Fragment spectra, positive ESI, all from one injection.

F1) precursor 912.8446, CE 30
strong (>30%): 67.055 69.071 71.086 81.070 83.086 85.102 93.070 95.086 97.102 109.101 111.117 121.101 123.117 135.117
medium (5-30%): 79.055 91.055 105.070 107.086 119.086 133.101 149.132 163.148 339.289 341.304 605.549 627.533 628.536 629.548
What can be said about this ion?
Low-mass fragments fit 163.148 C12H19+, 149.132 C11H17+, 135.117 C10H15+, 133.101 C10H13+, 121.101 C9H13+, 119.086 C9H11+, 111.117 C8H15+, 109.101 C8H13+, 107.086 C8H11+, 105.070 C8H9+, 97.102 C7H13+, 95.086 C7H11+, 93.070 C7H9+, 91.055 C7H7+, 85.102 C6H13+, 83.086 C6H11+, 81.070 C6H9+, 79.055 C6H7+, 71.086 C5H11+, 69.071 C5H9+, 67.055 C5H7+. Formula: undetermined. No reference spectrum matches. It comes off at 21.2 min.

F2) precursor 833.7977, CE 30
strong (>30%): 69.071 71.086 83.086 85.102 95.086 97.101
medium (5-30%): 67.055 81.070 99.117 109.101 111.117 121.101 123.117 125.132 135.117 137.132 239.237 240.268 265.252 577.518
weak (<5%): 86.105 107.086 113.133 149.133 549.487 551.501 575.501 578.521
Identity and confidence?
Low-mass fragments fit 137.132 C10H17+, 135.117 C10H15+, 125.132 C9H17+, 121.101 C9H13+, 111.117 C8H15+, 109.101 C8H13+, 99.117 C7H15+, 97.101 C7H13+, 95.086 C7H11+, 85.102 C6H13+, 83.086 C6H11+, 81.070 C6H9+, 71.086 C5H11+, 69.071 C5H9+, 67.055 C5H7+. Formula: undetermined. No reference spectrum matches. It comes off at 21.2 min.

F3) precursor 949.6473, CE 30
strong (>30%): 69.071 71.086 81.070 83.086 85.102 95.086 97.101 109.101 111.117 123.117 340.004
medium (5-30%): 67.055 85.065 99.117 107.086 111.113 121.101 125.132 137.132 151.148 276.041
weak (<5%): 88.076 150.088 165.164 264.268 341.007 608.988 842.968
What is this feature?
Low-mass fragments fit 137.132 C10H17+, 125.132 C9H17+, 121.101 C9H13+, 111.117 C8H15+, 109.101 C8H13+, 107.086 C8H11+, 99.117 C7H15+, 97.101 C7H13+, 95.086 C7H11+, 85.102 C6H13+, 85.065 C5H9O+, 83.086 C6H11+, 81.070 C6H9+, 71.086 C5H11+, 69.071 C5H9+. Formula: undetermined. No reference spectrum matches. It comes off at 21.2 min.

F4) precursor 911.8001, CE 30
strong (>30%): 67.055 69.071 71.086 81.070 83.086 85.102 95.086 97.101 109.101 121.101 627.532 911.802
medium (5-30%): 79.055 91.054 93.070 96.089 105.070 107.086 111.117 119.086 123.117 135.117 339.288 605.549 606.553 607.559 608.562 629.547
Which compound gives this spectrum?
Likely formula C57H108O6 ([M+Na]+, ion C57H108NaO6+). It comes off at 21.2 min.
Fragment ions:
67.055 C5H7+
69.071 C5H9+
71.086 C5H11+
79.055 C6H7+
81.070 C6H9+
83.086 C6H11+
85.102 C6H13+
91.054 C7H7+
93.070 C7H9+
95.086 C7H11+
97.101 C7H13+
105.070 C8H9+
107.086 C8H11+
109.101 C8H13+
111.117 C8H15+
119.086 C9H11+
121.101 C9H13+
135.117 C10H15+
339.288 C19H40NaO3+
605.549 C37H74NaO4+
627.532 C39H72NaO4+
629.547 C39H74NaO4+
911.802 C57H108NaO6+ (precursor)

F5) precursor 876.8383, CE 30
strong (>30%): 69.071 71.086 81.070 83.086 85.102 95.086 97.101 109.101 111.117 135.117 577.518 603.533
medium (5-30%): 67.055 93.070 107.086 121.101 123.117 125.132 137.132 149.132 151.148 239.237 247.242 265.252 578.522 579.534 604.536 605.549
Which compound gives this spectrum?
Ion formula probably C56H110NO5+. The spectrum may be mixed. It comes off at 21.2 min.
Fragment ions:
67.055 C5H7+
69.071 C5H9+
71.086 C5H11+
81.070 C6H9+
83.086 C6H11+
85.102 C6H13+
93.070 C7H9+
95.086 C7H11+
97.101 C7H13+
107.086 C8H11+
109.101 C8H13+
111.117 C8H15+
121.101 C9H13+
125.132 C9H17+
135.117 C10H15+
137.132 C10H17+
149.132 C11H17+
151.148 C11H19+
239.237 C16H31O+
247.242 C18H31+
579.534 C37H71O4+

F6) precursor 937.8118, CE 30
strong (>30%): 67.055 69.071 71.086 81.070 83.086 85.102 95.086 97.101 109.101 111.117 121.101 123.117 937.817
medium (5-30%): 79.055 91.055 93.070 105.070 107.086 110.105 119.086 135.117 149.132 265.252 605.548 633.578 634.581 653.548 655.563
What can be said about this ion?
Low-mass fragments fit 149.132 C11H17+, 135.117 C10H15+, 121.101 C9H13+, 119.086 C9H11+, 111.117 C8H15+, 109.101 C8H13+, 107.086 C8H11+, 105.070 C8H9+, 97.101 C7H13+, 95.086 C7H11+, 93.070 C7H9+, 91.055 C7H7+, 85.102 C6H13+, 83.086 C6H11+, 81.070 C6H9+, 79.055 C6H7+, 71.086 C5H11+, 69.071 C5H9+, 67.055 C5H7+. Formula: undetermined. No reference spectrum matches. It comes off at 21.2 min.

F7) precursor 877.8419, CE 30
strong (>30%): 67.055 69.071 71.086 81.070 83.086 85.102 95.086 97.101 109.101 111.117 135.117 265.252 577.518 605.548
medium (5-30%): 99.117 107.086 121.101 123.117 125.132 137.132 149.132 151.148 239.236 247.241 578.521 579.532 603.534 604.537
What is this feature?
Low-mass fragments fit 151.148 C11H19+, 149.132 C11H17+, 137.132 C10H17+, 135.117 C10H15+, 125.132 C9H17+, 121.101 C9H13+, 111.117 C8H15+, 109.101 C8H13+, 107.086 C8H11+, 99.117 C7H15+, 97.101 C7H13+, 95.086 C7H11+, 85.102 C6H13+, 83.086 C6H11+, 81.070 C6H9+, 71.086 C5H11+, 69.071 C5H9+, 67.055 C5H7+. Formula: undetermined. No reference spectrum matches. The spectrum may be mixed. It comes off at 21.2 min.

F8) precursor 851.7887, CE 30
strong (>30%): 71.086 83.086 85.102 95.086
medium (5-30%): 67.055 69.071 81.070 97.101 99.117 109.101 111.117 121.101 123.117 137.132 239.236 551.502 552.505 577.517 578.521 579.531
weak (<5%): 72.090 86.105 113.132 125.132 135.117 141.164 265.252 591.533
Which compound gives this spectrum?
Low-mass fragments fit 137.132 C10H17+, 121.101 C9H13+, 111.117 C8H15+, 109.101 C8H13+, 99.117 C7H15+, 97.101 C7H13+, 95.086 C7H11+, 85.102 C6H13+, 83.086 C6H11+, 81.070 C6H9+, 71.086 C5H11+, 69.071 C5H9+, 67.055 C5H7+. Formula: undetermined. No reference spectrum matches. The spectrum may be mixed. It comes off at 21.2 min.

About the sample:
Source: Cricetulus griseus
Acquired on: Thermo Q Exactive Orbitrap
Study design: Lipidomics of Golgi membrane from Chinese hamster ovary cells to detect short acyl chain phosphatidylcholines. The finding suggests how short phosphatidic acid and diacylglycerol could be generated for COPI vesicle fission. Only one run is present, so there is no comparison.
Extract: acidified chloroform/methanol (1:2)
Material: Golgi membrane from CHO cells
This injection: chromatography: Reversed phase; ACQUITY BEH C8 column (2.1 × 100 mm, 1.7 µm); Golgi membrane sample
Project: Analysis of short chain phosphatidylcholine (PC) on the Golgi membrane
